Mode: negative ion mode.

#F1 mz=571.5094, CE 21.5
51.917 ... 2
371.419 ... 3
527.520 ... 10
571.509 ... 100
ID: Ion formula probably C38H67O3-. Eluted at 22.7 min.
Peak formulas, by exact mass: 527.520: C37H67O- | 571.509: precursor

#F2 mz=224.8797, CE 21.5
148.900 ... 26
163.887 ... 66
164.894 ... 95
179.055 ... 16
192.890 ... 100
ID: Likely inorganic or metal-containing ion. Eluted at 22.7 min.

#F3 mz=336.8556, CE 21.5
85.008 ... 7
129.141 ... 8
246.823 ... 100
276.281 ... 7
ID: Likely inorganic or metal-containing ion. A better scan would help confirm this. Eluted at 22.7 min.

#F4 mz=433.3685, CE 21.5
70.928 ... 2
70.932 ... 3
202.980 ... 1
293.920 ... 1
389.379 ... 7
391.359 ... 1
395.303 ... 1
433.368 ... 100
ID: C28H49O3-; most likely C28H50O3 as [M-H]-. No structure assigned. Eluted at 22.7 min.

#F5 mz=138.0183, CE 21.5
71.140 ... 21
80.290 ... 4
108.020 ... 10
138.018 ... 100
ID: Likely inorganic or metal-containing ion. A better scan would help confirm this. Eluted at 22.7 min.

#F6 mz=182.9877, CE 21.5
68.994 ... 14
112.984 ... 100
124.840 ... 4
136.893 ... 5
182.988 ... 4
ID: Likely inorganic or metal-containing ion. Eluted at 22.7 min.

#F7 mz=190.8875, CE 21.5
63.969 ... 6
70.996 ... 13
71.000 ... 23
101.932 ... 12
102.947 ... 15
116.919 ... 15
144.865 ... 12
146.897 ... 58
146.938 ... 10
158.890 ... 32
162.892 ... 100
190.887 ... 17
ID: Likely inorganic or metal-containing ion. The spectrum may be mixed. Eluted at 22.7 min.

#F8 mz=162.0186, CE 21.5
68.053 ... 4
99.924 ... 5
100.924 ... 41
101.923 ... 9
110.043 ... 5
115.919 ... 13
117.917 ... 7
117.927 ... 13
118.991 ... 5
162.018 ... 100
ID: Likely inorganic or metal-containing ion. Eluted at 22.8 min.

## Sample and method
Species: Solanum lycopersicum
Acquired on: Thermo Q Exactive Plus Orbitrap
Sample: extract: isopropanol/chloroform/methanol lipid extraction; material: roots; strain: Moneymaker; treatment: hypoxia (48 h waterlogging); method: C30 reversed phase, negative mode; chromatography: Reversed phase; Thermo Accucore C30 (150 x 2.1mm,2.6um)
Dataset: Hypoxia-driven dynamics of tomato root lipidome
